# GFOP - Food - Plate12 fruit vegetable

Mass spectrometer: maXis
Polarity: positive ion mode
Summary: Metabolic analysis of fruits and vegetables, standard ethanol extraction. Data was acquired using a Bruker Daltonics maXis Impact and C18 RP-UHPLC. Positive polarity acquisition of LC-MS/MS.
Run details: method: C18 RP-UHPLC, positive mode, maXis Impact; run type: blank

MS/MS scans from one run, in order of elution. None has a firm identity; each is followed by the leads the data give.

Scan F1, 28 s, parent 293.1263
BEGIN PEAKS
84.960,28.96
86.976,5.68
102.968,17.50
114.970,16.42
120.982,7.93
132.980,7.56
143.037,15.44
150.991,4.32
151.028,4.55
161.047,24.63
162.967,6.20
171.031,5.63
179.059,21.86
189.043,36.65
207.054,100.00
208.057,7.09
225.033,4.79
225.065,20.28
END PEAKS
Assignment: Probably not a sample metabolite as such: calcium adduct ion, CaC11H25O6+. Confidence 0.77.

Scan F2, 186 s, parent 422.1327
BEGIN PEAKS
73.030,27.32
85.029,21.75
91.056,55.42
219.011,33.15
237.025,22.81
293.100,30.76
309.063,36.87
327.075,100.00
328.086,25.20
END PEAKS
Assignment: Small ions: 85.029 C4H5O2+. Tentative formulas, best first: C20H19F3N3O4+ (90% of fragment height). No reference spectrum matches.

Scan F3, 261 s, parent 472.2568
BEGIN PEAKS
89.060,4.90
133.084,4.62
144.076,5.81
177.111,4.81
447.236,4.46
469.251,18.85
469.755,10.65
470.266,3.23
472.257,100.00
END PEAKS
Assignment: Small ions: 144.076 C5H10N3O2+, 89.060 C4H9O2+. Possible markers: 89.060 (polyethylene glycol unit). No formula scored well. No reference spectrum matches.

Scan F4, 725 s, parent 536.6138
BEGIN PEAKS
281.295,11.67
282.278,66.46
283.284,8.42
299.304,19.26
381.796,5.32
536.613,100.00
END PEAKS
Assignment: Ion formula probably C37H78N+.

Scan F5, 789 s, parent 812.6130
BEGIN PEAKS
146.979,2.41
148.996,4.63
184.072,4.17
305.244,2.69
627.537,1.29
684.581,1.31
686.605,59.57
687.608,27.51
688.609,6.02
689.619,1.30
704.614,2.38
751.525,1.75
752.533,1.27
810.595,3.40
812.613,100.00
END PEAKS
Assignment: Ion C44H88NNaO8P+, likely [M+Na]+ of C44H88NO8P; structure open. This ion alone may not settle the call. Confidence 0.72.
Assigned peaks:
812.613 C44H88NNaO8P+ (precursor)
686.605 C42H81NNaO4+
305.244 C18H34NaO2+
